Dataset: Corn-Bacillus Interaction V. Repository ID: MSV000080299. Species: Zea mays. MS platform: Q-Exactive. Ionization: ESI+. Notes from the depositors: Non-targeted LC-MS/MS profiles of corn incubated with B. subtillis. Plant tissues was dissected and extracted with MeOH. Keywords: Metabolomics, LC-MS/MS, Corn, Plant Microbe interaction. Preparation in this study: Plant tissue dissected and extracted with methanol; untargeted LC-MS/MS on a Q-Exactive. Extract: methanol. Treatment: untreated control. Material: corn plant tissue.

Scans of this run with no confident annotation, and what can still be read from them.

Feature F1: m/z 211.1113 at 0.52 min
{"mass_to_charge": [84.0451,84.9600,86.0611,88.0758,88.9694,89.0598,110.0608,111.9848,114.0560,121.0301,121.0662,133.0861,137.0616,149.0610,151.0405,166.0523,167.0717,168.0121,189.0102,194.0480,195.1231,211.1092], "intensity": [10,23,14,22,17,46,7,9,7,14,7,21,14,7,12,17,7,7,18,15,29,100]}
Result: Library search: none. No formula scored well. Neutral losses: C2H7N to 166.0523. By mass alone: 133.0861 C6H13O3+, 89.0598 C4H9O2+, 88.0758 C4H10NO+.

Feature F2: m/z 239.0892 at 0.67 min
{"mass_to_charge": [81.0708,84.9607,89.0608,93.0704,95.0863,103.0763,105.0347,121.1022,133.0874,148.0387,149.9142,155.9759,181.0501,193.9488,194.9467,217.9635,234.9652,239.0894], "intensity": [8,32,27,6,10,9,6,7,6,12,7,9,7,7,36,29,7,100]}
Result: Ion formula probably C10H16NaO5+. This ion alone may not settle the call.

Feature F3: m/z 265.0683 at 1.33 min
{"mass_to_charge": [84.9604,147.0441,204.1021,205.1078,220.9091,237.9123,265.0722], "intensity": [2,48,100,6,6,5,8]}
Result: The ion is C11H14NaO6+. This ion alone may not settle the call. Much of the strong signal is not assigned to this ion.

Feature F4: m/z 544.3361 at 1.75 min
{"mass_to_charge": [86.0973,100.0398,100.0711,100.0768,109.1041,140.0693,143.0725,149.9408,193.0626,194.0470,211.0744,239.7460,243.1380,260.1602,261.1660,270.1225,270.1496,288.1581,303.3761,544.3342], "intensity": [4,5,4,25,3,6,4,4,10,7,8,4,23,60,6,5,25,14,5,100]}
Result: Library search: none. No formula scored well. By mass alone: 100.0398 C4H6NO2+, 86.0973 C5H12N+.

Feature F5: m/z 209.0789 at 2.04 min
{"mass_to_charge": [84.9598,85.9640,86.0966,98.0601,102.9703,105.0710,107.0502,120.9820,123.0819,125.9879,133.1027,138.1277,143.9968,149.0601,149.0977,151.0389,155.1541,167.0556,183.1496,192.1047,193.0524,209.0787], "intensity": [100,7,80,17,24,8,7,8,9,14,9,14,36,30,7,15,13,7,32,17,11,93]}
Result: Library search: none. No formula scored well.

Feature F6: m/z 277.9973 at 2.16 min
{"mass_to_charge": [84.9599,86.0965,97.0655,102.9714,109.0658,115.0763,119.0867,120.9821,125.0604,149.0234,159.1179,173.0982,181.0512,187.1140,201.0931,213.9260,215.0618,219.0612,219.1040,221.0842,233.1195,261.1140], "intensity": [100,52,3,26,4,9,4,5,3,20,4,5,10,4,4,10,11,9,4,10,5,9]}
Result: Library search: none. No formula scored well.

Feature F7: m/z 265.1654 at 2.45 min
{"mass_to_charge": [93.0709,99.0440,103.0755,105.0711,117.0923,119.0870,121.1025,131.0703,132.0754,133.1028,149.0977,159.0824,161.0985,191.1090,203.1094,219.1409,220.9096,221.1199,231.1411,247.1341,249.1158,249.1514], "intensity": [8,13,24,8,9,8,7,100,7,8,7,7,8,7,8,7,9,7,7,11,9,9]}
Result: Likely formula C12H24O6 ([M+H]+, ion C12H25O6+). This ion alone may not settle the call.
Peaks: m/z 99.0440 C5H7O2+ | m/z 103.0755 C5H11O2+ | m/z 131.0703 C6H11O3+

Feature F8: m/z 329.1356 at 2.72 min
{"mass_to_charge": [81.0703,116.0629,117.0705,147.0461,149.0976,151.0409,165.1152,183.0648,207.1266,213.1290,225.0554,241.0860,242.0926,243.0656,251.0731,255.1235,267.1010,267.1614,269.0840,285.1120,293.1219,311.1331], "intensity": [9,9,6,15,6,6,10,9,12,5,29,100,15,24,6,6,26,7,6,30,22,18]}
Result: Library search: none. No formula scored well. By mass alone: 117.0705 C9H9+, 81.0703 C6H9+.

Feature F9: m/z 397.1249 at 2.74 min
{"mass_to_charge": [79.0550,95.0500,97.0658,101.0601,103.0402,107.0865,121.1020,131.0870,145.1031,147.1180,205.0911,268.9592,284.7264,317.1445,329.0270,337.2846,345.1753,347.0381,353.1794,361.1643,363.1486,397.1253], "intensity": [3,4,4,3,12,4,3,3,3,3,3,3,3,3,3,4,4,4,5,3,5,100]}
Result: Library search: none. No formula scored well. By mass alone: 121.1020 C9H13+, 107.0865 C8H11+, 101.0601 C5H9O2+, 95.0500 C6H7O+, 79.0550 C6H7+.

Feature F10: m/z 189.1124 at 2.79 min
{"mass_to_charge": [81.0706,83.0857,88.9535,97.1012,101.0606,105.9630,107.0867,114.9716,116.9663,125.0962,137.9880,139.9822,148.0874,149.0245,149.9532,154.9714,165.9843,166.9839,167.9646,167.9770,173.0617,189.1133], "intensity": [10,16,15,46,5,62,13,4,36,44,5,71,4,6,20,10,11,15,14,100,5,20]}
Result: Ion formula probably C9H17O4+. Much of the strong signal is not assigned to this ion.

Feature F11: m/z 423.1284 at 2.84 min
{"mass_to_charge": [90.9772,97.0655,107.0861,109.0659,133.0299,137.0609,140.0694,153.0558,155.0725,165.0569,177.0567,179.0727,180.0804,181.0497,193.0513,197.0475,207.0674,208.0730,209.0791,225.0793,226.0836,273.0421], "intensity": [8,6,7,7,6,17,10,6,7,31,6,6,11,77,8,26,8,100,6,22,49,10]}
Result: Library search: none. Candidate ion formulas, none certain: C14H24N4O9P+ 0.14. By mass alone: 107.0861 C8H11+, 97.0655 C6H9O+.

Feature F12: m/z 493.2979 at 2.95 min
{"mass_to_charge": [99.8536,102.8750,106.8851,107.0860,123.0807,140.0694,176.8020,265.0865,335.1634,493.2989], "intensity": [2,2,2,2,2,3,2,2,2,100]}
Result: The ion is C22H46NaO10+. This ion alone may not settle the call.

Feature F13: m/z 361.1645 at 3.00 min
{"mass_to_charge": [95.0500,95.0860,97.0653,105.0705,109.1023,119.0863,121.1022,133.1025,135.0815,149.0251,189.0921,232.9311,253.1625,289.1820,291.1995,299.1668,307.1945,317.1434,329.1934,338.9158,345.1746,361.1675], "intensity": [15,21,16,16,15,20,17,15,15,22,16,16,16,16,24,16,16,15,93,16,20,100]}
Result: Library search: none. No formula scored well. By mass alone: 121.1022 C9H13+, 119.0863 C9H11+, 105.0705 C8H9+, 97.0653 C6H9O+, 95.0860 C7H11+, 95.0500 C6H7O+.

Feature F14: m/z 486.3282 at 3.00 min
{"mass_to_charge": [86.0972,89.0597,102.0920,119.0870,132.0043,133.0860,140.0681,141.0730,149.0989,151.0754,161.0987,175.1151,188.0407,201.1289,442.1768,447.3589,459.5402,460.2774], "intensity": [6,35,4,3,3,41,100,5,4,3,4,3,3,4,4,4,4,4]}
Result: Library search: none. No formula scored well. By mass alone: 89.0597 C4H9O2+, 86.0972 C5H12N+.

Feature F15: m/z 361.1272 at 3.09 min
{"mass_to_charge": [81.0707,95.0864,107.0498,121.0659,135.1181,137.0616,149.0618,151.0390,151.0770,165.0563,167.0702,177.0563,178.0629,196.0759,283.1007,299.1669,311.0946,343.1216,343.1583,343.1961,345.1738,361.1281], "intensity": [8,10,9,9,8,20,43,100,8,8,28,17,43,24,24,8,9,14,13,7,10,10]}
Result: Likely formula C19H20O7 ([M+H]+, ion C19H21O7+).
Candidates for C19H20O7 [M+H]+, with the chance of each: 0.07 COc1cc(C(=O)C(CO)Oc2ccc(C(C)=O)cc2OC)ccc1O (in silico) | 0.04 COc1cc(C(=O)C(CO)Oc2ccccc2OC)ccc1OC(C)=O | 0.89 other
Peaks: m/z 81.0707 C6H9+ | m/z 95.0864 C7H11+ | m/z 107.0498 C7H7O+ | m/z 151.0390 C8H7O3+ | m/z 167.0702 C9H11O3+ | m/z 178.0629 C10H10O3+• | m/z 361.1281 precursor

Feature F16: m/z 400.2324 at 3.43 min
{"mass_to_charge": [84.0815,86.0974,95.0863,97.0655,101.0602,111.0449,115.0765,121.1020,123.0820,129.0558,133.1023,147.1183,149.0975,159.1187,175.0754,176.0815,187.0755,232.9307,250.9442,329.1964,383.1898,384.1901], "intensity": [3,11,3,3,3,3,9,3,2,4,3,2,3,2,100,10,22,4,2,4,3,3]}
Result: Ion formula probably C20H34NO7+.
Peaks: m/z 175.0754 C11H11O2+ | m/z 187.0755 C12H11O2+

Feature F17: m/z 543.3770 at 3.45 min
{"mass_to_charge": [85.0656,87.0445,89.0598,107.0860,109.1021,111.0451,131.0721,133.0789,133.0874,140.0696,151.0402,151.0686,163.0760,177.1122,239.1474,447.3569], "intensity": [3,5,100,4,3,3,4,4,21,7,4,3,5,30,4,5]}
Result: Likely formula C26H54O11 ([M+H]+, ion C26H55O11+). Likely class: Organooxygen compounds.
Candidates for C26H54O11 [M+H]+, with the chance of each: 0.41 CCCCCCOCCOCCOCCOCCOCCOCCOCCOCCOCCOCCO | 0.59 other
Peaks: m/z 87.0445 C4H7O2+ | m/z 89.0598 C4H9O2+ | m/z 163.0760 C10H11O2+ | m/z 177.1122 C8H17O4+

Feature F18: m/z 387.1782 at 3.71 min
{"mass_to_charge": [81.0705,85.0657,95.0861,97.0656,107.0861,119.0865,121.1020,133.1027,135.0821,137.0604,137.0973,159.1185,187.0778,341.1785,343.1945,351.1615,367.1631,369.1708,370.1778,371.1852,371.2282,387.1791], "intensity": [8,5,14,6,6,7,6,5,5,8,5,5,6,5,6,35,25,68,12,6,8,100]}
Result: The ion is C20H28NaO6+.

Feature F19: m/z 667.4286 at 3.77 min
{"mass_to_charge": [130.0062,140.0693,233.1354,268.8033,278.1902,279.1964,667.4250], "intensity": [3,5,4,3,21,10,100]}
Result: Ion formula probably C31H64NaO13+. This ion alone may not settle the call.

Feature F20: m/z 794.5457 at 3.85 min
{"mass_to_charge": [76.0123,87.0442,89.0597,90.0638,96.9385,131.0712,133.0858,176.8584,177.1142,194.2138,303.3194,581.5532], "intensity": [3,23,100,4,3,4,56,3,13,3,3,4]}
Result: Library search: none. No formula scored well. By mass alone: 89.0597 C4H9O2+, 87.0442 C4H7O2+.

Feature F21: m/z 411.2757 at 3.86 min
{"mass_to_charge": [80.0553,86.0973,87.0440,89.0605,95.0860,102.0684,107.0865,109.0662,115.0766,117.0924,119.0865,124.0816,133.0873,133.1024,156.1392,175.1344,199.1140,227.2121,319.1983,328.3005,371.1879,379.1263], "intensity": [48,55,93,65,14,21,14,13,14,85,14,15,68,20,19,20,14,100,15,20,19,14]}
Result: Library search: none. No formula scored well. By mass alone: 156.1392 C9H18NO+, 119.0865 C9H11+, 107.0865 C8H11+, 95.0860 C7H11+, 89.0605 C4H9O2+, 87.0440 C4H7O2+, 86.0973 C5H12N+.

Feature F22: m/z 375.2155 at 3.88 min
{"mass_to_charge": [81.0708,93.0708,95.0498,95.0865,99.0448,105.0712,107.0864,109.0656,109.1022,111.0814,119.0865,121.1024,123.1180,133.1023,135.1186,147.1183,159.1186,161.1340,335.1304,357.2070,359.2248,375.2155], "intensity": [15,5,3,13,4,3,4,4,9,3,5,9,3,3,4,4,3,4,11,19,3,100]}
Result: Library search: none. No formula scored well. By mass alone: 119.0865 C9H11+, 111.0814 C7H11O+, 109.0656 C7H9O+, 107.0864 C8H11+, 99.0448 C5H7O2+, 95.0865 C7H11+, 95.0498 C6H7O+, 93.0708 C7H9+, 81.0708 C6H9+.
